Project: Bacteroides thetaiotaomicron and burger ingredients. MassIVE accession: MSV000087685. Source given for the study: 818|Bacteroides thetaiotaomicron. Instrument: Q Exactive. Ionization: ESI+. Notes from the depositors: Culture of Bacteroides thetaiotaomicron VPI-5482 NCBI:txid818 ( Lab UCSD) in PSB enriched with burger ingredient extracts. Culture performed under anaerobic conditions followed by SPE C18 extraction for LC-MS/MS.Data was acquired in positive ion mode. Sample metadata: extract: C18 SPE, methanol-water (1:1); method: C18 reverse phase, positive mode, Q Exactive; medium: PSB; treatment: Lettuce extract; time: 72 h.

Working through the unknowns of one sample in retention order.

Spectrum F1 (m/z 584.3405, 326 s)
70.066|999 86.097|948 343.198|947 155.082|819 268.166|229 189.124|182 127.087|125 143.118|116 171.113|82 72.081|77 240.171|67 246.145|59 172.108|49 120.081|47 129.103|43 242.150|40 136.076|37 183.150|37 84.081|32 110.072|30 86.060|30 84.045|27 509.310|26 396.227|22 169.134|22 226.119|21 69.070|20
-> Fragments with one fitting formula: 171.113 C8H15N2O2+, 155.082 C7H11N2O2+, 143.118 C7H15N2O+, 127.087 C6H11N2O+, 86.097 C5H12N+, 72.081 C4H10N+, 70.066 C4H8N+. Often a marker: 86.097 (leucine or isoleucine immonium), 70.066 (proline immonium); isomers are possible.

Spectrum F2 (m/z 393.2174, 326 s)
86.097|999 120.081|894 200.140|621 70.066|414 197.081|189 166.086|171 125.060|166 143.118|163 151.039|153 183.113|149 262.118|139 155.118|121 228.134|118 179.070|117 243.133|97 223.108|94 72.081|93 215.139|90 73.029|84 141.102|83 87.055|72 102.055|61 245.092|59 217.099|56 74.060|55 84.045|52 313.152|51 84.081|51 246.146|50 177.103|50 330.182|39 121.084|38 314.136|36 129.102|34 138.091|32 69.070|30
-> Ranked ion formulas (unconfirmed): C16H33N4O5S+, score 0.14. Fragments with one fitting formula: 155.118 C8H15N2O+, 143.118 C7H15N2O+, 125.060 C7H9O2+, 120.081 C8H10N+, 86.097 C5H12N+, 73.029 C3H5O2+, 72.081 C4H10N+, 70.066 C4H8N+. Often a marker: 120.081 (phenylalanine immonium), 86.097 (leucine or isoleucine immonium), 70.066 (proline immonium); isomers are possible.

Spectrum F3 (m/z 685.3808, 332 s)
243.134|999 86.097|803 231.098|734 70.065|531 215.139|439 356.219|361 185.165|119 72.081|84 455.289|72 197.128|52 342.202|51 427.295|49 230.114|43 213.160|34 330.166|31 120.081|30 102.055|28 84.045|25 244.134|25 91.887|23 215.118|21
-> Likely formula C31H52N6O11 ([M+H]+, ion C31H53N6O11+). Likely class: Carboxylic acids and derivatives.
